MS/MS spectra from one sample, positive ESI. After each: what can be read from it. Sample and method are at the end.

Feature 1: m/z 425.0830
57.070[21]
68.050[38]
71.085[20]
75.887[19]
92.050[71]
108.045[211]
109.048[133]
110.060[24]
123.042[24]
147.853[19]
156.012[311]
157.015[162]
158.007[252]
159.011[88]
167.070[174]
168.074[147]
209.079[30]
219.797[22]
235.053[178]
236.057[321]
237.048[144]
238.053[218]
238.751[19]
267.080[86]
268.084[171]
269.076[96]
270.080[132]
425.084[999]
Low-mass fragments fit 110.060 C6H8NO+, 108.045 C6H6NO+, 92.050 C6H6N+, 71.085 C5H11+, 68.050 C4H6N+, 57.070 C4H9+. Eluted at 5.2 min.

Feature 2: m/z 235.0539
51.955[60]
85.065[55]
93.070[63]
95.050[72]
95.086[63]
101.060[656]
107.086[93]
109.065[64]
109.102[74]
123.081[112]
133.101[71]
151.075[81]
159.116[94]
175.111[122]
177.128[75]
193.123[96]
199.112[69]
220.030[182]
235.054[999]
Tentative formulas, best first: C11H11N2O2S+ 0.86. Top candidate: [M+H]+ of C11H10N2O2S. Assuming C11H11N2O2S+: fragment formulas: 109.065 C7H9O+, 107.086 C8H11+, 95.050 C6H7O+. Eluted at 5.2 min.

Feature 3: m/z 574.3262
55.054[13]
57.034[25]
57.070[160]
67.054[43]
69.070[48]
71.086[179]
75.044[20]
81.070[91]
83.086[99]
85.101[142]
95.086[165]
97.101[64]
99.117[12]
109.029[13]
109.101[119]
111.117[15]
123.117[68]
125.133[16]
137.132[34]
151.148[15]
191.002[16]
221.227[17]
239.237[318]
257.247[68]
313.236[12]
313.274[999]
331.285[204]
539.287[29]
Tentatively the lipid SQMG 16:0 (C25H48O11S, [M+NH4]+). Eluted at 5.3 min.

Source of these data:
MS platform: Q Exactive
Method: positive mode, Q Exactive, MS2 DDA
Run type: pooled QC
Project: DOM LCMS Interlab Ring Trial - Lab 2
Keywords: Interlab DOM LCMS ring trial
